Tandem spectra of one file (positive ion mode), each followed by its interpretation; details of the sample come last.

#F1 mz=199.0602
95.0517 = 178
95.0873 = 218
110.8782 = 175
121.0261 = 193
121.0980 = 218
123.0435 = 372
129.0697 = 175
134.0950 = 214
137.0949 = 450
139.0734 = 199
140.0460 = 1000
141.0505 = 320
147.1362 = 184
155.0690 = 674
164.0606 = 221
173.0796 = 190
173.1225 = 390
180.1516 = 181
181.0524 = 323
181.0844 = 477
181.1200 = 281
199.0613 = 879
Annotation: Tentatively Syringic acid, COc1cc(C(=O)O)cc(OC)c1O (C9H10O5, [M+H]+). Much of the strong signal is not assigned to this ion. Retention time: 177 s.

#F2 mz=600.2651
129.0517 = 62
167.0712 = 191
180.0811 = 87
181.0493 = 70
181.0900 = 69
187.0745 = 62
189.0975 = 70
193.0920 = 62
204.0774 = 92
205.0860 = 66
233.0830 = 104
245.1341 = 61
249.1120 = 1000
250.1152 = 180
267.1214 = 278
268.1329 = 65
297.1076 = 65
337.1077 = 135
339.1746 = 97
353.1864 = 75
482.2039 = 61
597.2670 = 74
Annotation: Ion C28H42NO13+, likely [M+NH4]+ of C28H38O13; structure open. Class: Lignan glycosides. Retention time: 178 s.
Fragment ions: 482.2039 = C23H32NO10+; 268.1329 = C17H18NO2+; 267.1214 = C14H19O5+; 249.1120 = C14H17O4+; 233.0830 = C16H11NO+•; 205.0860 = C12H13O3+; 187.0745 = C12H11O2+; 181.0493 = C9H9O4+; 180.0811 = C13H10N+; 167.0712 = C9H11O3+
Candidates for C28H38O13 [M+NH4]+, with the chance of each: 0.24 Lyoniresinol 9'-glucoside, COc1cc(C2c3c(cc(OC)c(O)c3OC)CC(CO)C2COC2OC(CO)C(O)C(O)C2O)cc(OC)c1O; 0.10 COc1cc(C2c3cc(OC)c(OC4OC(CO)C(O)C(O)C4O)c(OC)c3CC(CO)C2CO)cc(OC)c1O; 0.05 5,5'-Dimethoxylariciresinol 4-O-glucoside, COc1cc(CC2COC(c3cc(OC)c(OC4OC(CO)C(O)C(O)C4O)c(OC)c3)C2CO)cc(OC)c1O; 0.05 COc1cc(C2c3c(cc(OC)c(OC)c3O)CC(COC3OC(CO)C(O)C(O)C3O)C2CO)cc(O)c1OC; 0.04 COc1cc(C2c3c(cc(OC)c(OC)c3O)CC(CO)C2COC2OC(CO)C(O)C(O)C2O)cc(OC)c1O; 0.52 none of these

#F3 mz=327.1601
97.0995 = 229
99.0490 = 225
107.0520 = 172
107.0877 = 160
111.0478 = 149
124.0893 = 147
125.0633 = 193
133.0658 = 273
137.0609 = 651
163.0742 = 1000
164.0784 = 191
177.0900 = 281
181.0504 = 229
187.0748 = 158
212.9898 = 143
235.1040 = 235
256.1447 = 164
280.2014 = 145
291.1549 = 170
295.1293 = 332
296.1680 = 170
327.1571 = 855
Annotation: Ion C20H23O4+, likely [M+H]+ of C20H22O4; structure open. Much of the strong signal is not assigned to this ion. Retention time: 180 s.

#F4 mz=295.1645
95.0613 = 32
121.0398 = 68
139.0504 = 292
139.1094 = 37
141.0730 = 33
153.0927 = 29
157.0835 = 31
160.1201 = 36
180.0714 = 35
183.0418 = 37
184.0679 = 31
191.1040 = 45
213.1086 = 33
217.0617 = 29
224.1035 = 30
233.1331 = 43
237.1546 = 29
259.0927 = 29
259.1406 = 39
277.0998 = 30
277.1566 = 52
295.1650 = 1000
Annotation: Best ion formula, uncertain: C15H23N2O4+. This scan alone may not settle the call. Retention time: 185 s.
Fragment ions: 295.1650 = C15H23N2O4+ precursor; 224.1035 = C12H16O4+•; 139.0504 = C6H7N2O2+; 121.0398 = C6H5N2O+; 95.0613 = C5H7N2+

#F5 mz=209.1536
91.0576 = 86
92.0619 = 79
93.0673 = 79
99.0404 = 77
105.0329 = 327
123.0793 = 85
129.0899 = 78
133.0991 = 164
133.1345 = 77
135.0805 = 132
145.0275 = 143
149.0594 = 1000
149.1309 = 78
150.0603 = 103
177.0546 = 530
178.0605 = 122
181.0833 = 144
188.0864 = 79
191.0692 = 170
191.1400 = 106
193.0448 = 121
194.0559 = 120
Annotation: Best ion formula, uncertain: C13H21O2+. Much of the strong signal is not assigned to this ion. Retention time: 185 s.

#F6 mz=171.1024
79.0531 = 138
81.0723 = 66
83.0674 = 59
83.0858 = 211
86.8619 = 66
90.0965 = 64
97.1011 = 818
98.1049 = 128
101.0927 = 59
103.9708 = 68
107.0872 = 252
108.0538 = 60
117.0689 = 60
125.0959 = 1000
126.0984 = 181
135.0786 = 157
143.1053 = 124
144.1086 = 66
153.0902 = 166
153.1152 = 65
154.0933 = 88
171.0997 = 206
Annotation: Ion formula C9H15O3+; adduct and structure open. This scan alone may not settle the call. Retention time: 189 s.
Fragment ions: 171.0997 = C9H15O3+ precursor; 153.0902 = C9H13O2+; 125.0959 = C8H13O+; 117.0689 = C9H9+; 97.1011 = C7H13+; 83.0858 = C6H11+

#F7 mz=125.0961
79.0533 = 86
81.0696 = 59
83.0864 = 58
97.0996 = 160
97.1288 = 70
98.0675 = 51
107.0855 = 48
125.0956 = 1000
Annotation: Ion formula C8H13O+; adduct and structure open. Retention time: 189 s.

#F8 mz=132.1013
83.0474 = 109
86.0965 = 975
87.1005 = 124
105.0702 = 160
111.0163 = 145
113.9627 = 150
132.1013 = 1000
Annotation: Ion C6H14NO2+, likely [M+H]+ of C6H13NO2; structure open. Class: Carboxylic acids and derivatives. This scan alone may not settle the call. Retention time: 194 s.
Fragment ions: 132.1013 = C6H14NO2+ precursor; 86.0965 = C5H12N+
Candidates for C6H13NO2 [M+H]+, with the chance of each: 0.50 Leucine, CC(C)CC(N)C(=O)O; 0.06 Isoleucine, CCC(C)C(N)C(=O)O; 0.44 none of these

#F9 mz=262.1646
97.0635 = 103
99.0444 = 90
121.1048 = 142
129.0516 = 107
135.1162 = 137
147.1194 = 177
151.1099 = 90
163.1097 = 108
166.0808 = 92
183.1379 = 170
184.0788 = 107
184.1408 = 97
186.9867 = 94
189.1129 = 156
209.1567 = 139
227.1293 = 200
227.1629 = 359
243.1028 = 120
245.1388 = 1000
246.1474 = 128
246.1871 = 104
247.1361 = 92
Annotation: Ion formula C12H24NO5+; adduct and structure open. This scan alone may not settle the call. Retention time: 195 s.

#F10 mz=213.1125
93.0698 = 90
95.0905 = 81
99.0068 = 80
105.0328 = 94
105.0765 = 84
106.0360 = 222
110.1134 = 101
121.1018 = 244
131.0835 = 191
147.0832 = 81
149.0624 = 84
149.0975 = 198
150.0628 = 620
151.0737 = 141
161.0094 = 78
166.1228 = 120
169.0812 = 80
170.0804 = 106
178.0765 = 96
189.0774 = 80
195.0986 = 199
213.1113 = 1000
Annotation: Best ion formula, uncertain: C11H17O4+. Retention time: 196 s.

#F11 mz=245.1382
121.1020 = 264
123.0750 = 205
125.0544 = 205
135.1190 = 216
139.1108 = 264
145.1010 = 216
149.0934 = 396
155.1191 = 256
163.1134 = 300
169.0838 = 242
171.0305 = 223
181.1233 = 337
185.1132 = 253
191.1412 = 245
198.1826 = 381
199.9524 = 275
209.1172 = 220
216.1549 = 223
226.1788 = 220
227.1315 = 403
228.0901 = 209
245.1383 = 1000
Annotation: Ion formula C12H21O5+; adduct and structure open. This scan alone may not settle the call. Much of the strong signal is not assigned to this ion. Retention time: 198 s.

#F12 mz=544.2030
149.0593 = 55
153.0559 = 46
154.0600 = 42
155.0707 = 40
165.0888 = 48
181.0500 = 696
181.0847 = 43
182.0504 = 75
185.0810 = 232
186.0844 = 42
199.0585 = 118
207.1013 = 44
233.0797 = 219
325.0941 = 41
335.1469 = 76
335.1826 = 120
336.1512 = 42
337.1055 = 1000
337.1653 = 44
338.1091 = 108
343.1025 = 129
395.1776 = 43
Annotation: Ion formula C24H34NO13+; adduct and structure open. Retention time: 202 s.

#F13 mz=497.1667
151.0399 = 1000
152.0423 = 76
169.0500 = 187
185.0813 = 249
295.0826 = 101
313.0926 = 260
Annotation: Tentatively COc1cc(C(=O)OCC2OC(Oc3cc(OC)c(OC)c(OC)c3)C(O)C(O)C2O)ccc1O or a related isomer (C23H28O12, [M+H]+). Class: Tannins. Retention time: 202 s.
Fragment ions: 313.0926 = C14H17O8+; 295.0826 = C14H15O7+; 185.0813 = C9H13O4+; 169.0500 = C8H9O4+; 151.0399 = C8H7O3+
Candidates for C23H28O12 [M+H]+, with the chance of each: 0.52 COc1cc(C(=O)OCC2OC(Oc3cc(OC)c(OC)c(OC)c3)C(O)C(O)C2O)ccc1O; 0.48 none of these

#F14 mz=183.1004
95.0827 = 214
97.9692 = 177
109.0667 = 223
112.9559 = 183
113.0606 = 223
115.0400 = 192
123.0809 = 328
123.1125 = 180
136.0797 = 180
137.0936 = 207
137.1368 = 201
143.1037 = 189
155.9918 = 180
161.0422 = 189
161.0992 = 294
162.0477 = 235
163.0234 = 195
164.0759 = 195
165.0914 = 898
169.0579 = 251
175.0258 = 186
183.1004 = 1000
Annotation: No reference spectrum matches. No confident formula. Precursor loses CH2O2 to 137.0936. Small ions: 123.0809 C8H11O+, 113.0606 C6H9O2+. Retention time: 205 s.

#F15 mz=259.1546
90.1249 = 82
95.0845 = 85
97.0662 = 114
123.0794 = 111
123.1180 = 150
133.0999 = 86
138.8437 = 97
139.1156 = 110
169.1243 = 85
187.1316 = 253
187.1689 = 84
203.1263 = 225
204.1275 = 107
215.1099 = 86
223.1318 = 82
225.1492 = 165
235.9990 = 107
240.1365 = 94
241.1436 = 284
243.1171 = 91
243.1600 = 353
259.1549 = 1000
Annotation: Best ion formula, uncertain: C13H23O5+. This spectrum alone may not be enough to confirm it. Retention time: 205 s.

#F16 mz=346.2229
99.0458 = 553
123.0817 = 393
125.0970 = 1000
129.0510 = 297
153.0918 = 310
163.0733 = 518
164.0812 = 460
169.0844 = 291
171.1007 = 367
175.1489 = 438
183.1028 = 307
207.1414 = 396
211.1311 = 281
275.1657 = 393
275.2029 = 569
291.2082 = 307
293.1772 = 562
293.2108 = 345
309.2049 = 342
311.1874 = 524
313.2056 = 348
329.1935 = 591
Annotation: Best ion formula, uncertain: C17H32NO6+. This spectrum alone may not be enough to confirm it. Retention time: 208 s.

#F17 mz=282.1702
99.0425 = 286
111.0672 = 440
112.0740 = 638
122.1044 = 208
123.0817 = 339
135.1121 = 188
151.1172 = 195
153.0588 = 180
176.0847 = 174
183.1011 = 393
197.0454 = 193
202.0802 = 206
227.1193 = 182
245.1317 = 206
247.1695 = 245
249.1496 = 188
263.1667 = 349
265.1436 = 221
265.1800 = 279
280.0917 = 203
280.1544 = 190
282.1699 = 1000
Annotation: Ion C15H24NO4+, likely [M+H]+ of C15H23NO4; structure open. Retention time: 209 s.

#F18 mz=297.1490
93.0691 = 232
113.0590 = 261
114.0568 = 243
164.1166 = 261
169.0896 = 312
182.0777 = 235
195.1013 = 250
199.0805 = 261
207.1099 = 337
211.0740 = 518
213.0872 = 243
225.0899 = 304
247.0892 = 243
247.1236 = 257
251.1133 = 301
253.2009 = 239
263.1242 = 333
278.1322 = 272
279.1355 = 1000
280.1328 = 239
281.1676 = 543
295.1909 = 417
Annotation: Ion C19H21O3+, likely [M+H]+ of C19H20O3; structure open. Much of the strong signal is not assigned to this ion. Retention time: 210 s.

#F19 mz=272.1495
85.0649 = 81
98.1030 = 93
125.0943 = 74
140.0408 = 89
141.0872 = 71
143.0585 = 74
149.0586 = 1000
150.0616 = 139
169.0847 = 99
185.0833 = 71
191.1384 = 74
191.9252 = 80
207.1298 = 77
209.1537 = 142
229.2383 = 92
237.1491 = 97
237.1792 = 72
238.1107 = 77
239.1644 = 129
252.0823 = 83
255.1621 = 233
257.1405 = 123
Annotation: Ion formula C13H22NO5+; adduct and structure open. This scan alone may not settle the call. Retention time: 211 s.

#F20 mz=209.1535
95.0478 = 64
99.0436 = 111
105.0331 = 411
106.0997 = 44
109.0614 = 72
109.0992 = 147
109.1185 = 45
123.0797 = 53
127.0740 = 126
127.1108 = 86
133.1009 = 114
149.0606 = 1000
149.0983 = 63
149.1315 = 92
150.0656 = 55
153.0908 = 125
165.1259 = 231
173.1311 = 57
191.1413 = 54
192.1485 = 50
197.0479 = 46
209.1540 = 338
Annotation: Ion formula C13H21O2+; adduct and structure open. This scan alone may not settle the call. Retention time: 212 s.

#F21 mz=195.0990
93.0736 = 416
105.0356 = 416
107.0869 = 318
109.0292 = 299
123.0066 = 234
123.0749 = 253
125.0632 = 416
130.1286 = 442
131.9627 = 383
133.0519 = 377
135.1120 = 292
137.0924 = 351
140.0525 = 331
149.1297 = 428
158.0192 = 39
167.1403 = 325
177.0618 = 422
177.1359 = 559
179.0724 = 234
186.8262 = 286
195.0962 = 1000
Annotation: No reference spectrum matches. No confident formula. Retention time: 217 s.

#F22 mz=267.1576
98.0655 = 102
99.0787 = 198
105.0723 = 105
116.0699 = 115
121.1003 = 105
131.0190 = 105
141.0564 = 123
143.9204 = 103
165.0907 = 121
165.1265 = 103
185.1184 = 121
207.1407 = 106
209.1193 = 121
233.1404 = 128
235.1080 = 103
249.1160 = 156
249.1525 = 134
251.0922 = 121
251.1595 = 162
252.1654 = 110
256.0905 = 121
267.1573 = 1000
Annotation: Best ion formula, uncertain: C15H23O4+. This scan alone may not settle the call. Much of the strong signal is not assigned to this ion. Retention time: 217 s.

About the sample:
Organism or sample type: Homo sapiens
Mass spectrometer: maXis
Preparation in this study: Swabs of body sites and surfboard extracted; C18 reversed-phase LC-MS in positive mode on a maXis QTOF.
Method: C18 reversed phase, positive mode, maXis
Material: skin swab: Chest
Data set: Surferbiome Ireland
